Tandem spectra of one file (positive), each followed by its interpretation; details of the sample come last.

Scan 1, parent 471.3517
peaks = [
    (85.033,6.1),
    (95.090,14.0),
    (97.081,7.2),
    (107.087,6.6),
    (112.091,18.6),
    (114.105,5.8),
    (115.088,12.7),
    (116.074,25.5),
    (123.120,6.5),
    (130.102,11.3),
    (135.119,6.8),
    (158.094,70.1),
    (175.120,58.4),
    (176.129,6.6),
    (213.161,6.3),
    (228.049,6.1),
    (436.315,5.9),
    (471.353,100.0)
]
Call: Likely formula C24H46N4O5 ([M+H]+, ion C24H47N4O5+). Likely class: Carboxylic acids and derivatives. (p = 0.70). It comes off at 4.8 min.
Annotated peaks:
- 107.087: C8H11+
- 115.088: C5H11N2O+
- 158.094: C6H12N3O2+
- 175.120: C6H15N4O2+
- 176.129: C8H18NO3+
- 213.161: C11H21N2O2+
- 471.353: C24H47N4O5+ (precursor)
Possible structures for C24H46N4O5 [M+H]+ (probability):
- N=C(N)NCCCC(NC(=O)CCCCCCCCCCCCCCCCC(=O)O)C(=O)O (in silico) (0.12)
- other (0.88)

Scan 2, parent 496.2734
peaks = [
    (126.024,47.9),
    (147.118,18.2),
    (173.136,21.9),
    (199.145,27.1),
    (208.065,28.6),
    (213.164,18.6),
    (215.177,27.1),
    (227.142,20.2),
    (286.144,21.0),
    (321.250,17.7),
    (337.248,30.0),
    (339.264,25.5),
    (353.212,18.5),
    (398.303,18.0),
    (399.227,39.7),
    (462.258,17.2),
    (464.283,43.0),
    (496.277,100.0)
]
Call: Neutral losses: H3PO4 to 398.303. Fragments with one fitting formula: 147.118 C11H15+. It comes off at 5.3 min.

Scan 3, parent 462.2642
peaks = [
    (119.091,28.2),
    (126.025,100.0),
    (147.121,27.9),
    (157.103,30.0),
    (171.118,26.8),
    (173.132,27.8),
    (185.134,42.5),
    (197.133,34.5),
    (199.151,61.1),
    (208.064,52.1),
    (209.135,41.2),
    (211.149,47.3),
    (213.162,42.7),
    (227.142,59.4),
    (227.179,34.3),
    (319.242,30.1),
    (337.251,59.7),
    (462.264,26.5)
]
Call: Tentative composition C26H40NO4S+. It comes off at 4.5 min.

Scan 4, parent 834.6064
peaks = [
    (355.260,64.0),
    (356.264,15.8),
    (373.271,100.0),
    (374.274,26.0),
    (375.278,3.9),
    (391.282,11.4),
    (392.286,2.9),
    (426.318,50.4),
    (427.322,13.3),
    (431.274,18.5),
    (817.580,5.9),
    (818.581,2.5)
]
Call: Tentative composition C48H84NO10+. This ion alone may not settle the call. It comes off at 5.4 min.

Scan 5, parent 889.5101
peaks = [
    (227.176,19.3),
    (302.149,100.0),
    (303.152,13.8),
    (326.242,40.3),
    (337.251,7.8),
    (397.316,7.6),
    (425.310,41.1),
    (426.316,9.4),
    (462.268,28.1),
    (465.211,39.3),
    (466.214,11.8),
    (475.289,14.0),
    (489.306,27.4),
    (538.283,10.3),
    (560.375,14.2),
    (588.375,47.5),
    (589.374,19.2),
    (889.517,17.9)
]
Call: [M+H]+ of C47H68N8O9; a weak lead is CC(C)CC(N)C(=O)NC(CC(C)C)C(=O)NC(C(=O)NC(C(=O)NC(Cc1ccc(O)cc1)C(=O)N1CCCC1C(=O)NC(Cc1c[nH]c2ccccc12)C(=O)O)C(C)C)C(C)C or something close to it. Likely class: Polypeptides. (p = 0.64). It comes off at 4.7 min.
Annotated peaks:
- 227.176: C12H23N2O2+
- 326.242: C12H32N5O5+
- 337.251: C19H33N2O3+
- 889.517: C47H69N8O9+ (precursor)
Possible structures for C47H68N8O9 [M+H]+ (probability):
- CC(C)CC(N)C(=O)NC(CC(C)C)C(=O)NC(C(=O)NC(C(=O)NC(Cc1ccc(O)cc1)C(=O)N1CCCC1C(=O)NC(Cc1c[nH]c2ccccc12)C(=O)O)C(C)C)C(C)C (0.64)
- other (0.36)

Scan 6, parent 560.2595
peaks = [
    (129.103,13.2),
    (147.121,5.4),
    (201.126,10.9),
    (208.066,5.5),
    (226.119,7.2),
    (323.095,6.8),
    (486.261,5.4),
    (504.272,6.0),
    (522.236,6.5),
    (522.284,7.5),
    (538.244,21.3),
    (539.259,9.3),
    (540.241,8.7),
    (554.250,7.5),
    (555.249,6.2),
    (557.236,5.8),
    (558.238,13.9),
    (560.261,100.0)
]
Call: Fragments with one fitting formula: 129.103 C6H13N2O+. It comes off at 5.2 min.

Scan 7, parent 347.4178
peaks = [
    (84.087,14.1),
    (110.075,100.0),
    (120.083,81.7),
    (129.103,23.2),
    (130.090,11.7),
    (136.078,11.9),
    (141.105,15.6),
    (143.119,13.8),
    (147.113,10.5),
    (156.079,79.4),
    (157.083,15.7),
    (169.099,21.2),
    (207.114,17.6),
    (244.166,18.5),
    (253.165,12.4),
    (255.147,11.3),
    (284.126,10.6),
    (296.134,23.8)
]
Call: Fragments with one fitting formula: 147.113 C6H15N2O2+, 143.119 C7H15N2O+, 129.103 C6H13N2O+. It comes off at 3.9 min.

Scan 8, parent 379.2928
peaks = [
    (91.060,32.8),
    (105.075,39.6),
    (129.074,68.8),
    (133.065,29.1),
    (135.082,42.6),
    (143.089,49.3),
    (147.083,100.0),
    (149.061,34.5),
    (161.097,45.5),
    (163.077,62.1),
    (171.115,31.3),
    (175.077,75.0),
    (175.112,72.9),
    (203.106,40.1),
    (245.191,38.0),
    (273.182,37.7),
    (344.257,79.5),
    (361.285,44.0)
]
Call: Neutral losses: H2O to 361.285. It comes off at 5.1 min.

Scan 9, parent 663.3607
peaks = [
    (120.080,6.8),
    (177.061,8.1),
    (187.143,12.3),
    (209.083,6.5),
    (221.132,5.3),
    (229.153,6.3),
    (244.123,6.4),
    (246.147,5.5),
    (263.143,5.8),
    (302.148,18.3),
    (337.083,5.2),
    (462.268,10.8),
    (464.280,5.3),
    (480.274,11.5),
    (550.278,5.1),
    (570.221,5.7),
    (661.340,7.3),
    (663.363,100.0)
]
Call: Fragments with one fitting formula: 120.080 C8H10N+. Commonly read as 120.080 (phenylalanine immonium), though other structures fit. It comes off at 4.2 min.

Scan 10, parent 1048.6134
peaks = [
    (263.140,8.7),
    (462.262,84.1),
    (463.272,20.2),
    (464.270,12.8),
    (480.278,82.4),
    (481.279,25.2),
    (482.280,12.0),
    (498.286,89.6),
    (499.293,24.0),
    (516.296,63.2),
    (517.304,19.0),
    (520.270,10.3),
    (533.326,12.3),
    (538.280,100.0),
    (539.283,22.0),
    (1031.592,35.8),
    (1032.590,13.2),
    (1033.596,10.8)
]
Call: Ion formula C52H94N3O14S2+; adduct and structure open. This ion alone may not settle the call. (p = 0.98). It comes off at 4.7 min.
Annotated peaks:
- 263.140: C14H19N2O3+
- 1031.592: C52H91N2O14S2+ loss of NH3
- 1032.590: C51H90N3O14S2+ loss of CH4

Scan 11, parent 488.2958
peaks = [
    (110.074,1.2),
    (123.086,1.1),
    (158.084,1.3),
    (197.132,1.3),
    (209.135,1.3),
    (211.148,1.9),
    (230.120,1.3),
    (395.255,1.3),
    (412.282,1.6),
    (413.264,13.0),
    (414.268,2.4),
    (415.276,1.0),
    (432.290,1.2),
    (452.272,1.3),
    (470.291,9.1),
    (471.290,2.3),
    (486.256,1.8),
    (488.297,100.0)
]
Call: Ion formula C26H43NNaO6+; adduct and structure open. It comes off at 4.9 min.

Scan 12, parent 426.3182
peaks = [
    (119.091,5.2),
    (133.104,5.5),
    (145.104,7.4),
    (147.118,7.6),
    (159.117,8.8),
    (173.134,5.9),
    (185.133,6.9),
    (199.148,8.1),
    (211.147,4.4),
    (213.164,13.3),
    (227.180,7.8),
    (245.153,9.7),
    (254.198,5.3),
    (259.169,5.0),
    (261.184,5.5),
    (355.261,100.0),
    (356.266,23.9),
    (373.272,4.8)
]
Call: Ion formula C24H44NO5+; adduct and structure open. This scan alone may not settle the call. It comes off at 5.4 min.

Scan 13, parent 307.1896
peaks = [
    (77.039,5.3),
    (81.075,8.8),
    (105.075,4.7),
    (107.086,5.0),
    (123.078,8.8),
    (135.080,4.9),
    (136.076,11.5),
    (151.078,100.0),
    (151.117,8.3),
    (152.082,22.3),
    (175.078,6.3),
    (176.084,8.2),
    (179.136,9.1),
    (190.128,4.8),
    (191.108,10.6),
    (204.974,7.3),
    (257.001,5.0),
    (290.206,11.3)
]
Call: Likely formula C18H26O4 ([M+H]+, ion C18H27O4+). Much of the strong signal is not assigned to this ion. It comes off at 4.8 min.

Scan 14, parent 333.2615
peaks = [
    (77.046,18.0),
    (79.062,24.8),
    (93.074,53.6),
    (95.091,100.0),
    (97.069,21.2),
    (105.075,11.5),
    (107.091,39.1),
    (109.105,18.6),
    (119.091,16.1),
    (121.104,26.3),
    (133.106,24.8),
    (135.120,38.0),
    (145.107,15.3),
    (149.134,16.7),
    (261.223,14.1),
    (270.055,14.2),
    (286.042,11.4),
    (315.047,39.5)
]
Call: Fragments with one fitting formula: 149.134 C11H17+. It comes off at 4.8 min.

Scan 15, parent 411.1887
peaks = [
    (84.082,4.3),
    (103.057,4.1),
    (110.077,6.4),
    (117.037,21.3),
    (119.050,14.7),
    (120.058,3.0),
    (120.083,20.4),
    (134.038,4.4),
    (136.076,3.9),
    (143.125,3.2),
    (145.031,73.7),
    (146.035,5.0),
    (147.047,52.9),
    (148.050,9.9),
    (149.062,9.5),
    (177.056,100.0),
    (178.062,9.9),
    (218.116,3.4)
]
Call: Ion formula C23H27N2O5+; adduct and structure open. This scan alone may not settle the call. Much of the strong signal is not assigned to this ion. It comes off at 4.2 min.

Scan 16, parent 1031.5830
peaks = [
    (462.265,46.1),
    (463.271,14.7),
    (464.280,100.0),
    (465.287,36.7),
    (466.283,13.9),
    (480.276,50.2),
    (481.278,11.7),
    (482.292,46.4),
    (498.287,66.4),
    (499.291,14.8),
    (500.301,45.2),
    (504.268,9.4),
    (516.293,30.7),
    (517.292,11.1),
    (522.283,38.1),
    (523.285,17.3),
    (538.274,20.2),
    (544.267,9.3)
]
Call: Tentative composition C52H91N2O14S2+. (p = 0.90). It comes off at 5.1 min.
Annotated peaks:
- 462.265: C29H36NO4+
- 464.280: C29H38NO4+

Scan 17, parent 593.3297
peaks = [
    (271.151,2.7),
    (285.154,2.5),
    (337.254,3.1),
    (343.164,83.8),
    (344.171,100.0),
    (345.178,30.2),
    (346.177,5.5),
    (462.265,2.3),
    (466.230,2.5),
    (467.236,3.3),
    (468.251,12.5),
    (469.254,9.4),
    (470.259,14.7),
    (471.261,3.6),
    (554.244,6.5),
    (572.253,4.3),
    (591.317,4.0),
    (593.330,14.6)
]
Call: Likely formula C33H44N4O6 ([M+H]+, ion C33H45N4O6+). Likely class: Tetrapyrroles and derivatives. (p = 0.87). It comes off at 4.6 min.
Annotated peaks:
- 343.164: C14H23N4O6+
- 344.171: C14H24N4O6+•
- 345.178: C14H25N4O6+
- 468.251: C26H34N3O5+
- 470.259: C30H34N2O3+•
- 593.330: C33H45N4O6+ (precursor)
Possible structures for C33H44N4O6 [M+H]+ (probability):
- CCC1=C(C)C(=O)NC1CC1=NC(=Cc2[nH]c(CC3NC(=O)C(CC)C3C)c(C)c2CCC(=O)O)C(CCC(=O)O)=C1C (in silico) (0.12)
- CCC=C(C)C(Cc1[nH]c(C=C2N=C(CC3NC(=O)C(C)=C3CC)C(C)=C2CCC(=O)O)c(CCC(=O)O)c1C)NC=O (0.04)
- other (0.84)

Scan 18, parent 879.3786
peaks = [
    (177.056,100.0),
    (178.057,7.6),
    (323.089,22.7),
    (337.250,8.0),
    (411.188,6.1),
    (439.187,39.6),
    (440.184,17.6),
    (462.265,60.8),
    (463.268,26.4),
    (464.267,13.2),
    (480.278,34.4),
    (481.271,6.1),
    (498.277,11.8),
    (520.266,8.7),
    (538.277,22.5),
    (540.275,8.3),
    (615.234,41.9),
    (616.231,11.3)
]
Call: Tentative composition C48H55N4O12+. This scan alone may not settle the call. (p = 0.72). It comes off at 4.6 min.
Annotated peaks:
- 177.056: C10H9O3+
- 323.089: C14H15N2O7+
- 337.250: C19H33N2O3+
- 439.187: C24H27N2O6+
- 440.184: C23H26N3O6+
- 481.271: C28H37N2O5+
- 498.277: C31H36N3O3+

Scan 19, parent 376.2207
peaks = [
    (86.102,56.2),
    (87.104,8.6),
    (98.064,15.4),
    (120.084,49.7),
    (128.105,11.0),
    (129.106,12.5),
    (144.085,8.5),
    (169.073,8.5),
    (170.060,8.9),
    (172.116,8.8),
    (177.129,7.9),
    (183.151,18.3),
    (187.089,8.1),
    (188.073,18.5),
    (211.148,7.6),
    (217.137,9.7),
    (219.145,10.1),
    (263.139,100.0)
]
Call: Likely formula C20H29N3O4 ([M+H]+, ion C20H30N3O4+). Much of the strong signal is not assigned to this ion. It comes off at 4.1 min.

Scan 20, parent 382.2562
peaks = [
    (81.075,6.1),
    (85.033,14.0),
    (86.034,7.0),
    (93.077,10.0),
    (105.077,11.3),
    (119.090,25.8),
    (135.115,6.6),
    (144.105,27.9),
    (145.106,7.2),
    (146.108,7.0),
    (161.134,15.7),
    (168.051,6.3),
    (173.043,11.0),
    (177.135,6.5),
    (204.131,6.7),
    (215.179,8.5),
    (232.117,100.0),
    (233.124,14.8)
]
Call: Tentative composition C21H36NO5+. (p = 0.76). It comes off at 5.3 min.
Annotated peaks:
- 161.134: C12H17+
- 215.179: C16H23+
- 232.117: C10H18NO5+

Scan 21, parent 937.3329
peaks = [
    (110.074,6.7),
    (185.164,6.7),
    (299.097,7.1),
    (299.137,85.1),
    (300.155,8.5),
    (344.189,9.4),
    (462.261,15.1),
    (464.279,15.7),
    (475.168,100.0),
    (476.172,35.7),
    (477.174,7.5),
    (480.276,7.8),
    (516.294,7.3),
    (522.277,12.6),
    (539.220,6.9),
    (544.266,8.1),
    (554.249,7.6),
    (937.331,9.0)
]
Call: [M+H]+ of C45H52N4O18; a weak lead is Bilirubin diglucuronide, C=CC1=C(C)C(=Cc2[nH]c(Cc3[nH]c(C=C4NC(=O)C(C)=C4C=C)c(C)c3CCC(=O)OC3OC(C(=O)O)C(O)C(O)C3O)c(CCC(=O)OC3OC(C(=O)O)C(O)C(O)C3O)c2C)NC1=O or something close to it. Likely class: Tetrapyrroles and derivatives. (p = 0.50). It comes off at 5.1 min.
Annotated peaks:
- 185.164: C10H21N2O+
- 299.097: C10H19O10+
- 300.155: C13H22N3O5+
- 462.261: C24H36N3O6+
- 480.276: C29H38NO5+
- 544.266: C28H38N3O8+
- 937.331: C45H53N4O18+ (precursor)
Possible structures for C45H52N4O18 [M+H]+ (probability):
- Bilirubin diglucuronide, C=CC1=C(C)C(=Cc2[nH]c(Cc3[nH]c(C=C4NC(=O)C(C)=C4C=C)c(C)c3CCC(=O)OC3OC(C(=O)O)C(O)C(O)C3O)c(CCC(=O)OC3OC(C(=O)O)C(O)C(O)C3O)c2C)NC1=O (0.39)
- other (0.61)

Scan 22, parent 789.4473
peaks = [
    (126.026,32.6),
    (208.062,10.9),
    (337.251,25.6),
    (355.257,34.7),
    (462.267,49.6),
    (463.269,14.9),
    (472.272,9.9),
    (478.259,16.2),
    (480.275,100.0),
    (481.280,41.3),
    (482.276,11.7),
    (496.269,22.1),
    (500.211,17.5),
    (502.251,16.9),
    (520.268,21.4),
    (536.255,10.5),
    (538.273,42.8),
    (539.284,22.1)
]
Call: Tentative composition C38H61N8O10+. This scan alone may not settle the call. (p = 0.59). It comes off at 4.2 min.
Annotated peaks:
- 337.251: C19H33N2O3+
- 500.211: C19H30N7O9+
- 502.251: C21H36N5O9+

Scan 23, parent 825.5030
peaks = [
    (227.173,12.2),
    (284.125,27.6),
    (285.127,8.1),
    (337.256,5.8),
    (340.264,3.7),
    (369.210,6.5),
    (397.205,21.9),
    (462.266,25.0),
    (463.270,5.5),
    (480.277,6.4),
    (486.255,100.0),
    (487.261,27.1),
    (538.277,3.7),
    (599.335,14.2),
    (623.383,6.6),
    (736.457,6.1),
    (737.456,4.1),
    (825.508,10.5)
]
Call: Tentative composition C39H69N8O11+. (p = 0.76). It comes off at 4.4 min.
Annotated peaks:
- 227.173: C8H19N8+
- 337.256: C13H33N6O4+
- 480.277: C18H38N7O8+
- 599.335: C22H47N8O11+
- 737.456: C35H61N8O9+ loss of C4H8O2
- 825.508: C39H69N8O11+ (precursor)

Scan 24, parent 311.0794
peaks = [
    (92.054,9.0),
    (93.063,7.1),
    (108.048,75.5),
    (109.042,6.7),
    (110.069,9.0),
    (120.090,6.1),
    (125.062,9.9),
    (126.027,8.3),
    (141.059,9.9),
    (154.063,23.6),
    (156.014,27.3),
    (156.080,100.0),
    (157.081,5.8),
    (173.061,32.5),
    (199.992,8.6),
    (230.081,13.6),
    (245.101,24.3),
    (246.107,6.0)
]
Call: Ion formula C12H15N4O4S+; adduct and structure open. This scan alone may not settle the call. It comes off at 4.3 min.

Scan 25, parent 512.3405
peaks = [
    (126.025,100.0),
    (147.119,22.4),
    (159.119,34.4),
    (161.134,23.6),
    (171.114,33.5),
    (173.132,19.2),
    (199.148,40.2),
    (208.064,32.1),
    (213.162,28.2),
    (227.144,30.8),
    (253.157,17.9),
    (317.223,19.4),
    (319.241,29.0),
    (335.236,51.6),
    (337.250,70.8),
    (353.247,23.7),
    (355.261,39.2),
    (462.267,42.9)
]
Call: Likely formula C25H45N5O6 ([M+H]+, ion C25H46N5O6+). This scan alone may not settle the call. (p = 0.88). It comes off at 4.1 min.
Annotated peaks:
- 171.114: C8H15N2O2+
- 173.132: C13H17+
- 199.148: C15H19+
- 227.144: C16H19O+
- 253.157: C16H19N3+•
- 317.223: C19H29N2O2+
- 319.241: C19H31N2O2+
- 337.250: C19H33N2O3+
- 355.261: C19H35N2O4+

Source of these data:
Species: Mus musculus
Instrument: maXis 4G
Treatment: PLT bile acid gavage
Extract: methanol-water (7:3)
Material: jejunum
Title: Bile acids gavage experiment
Repository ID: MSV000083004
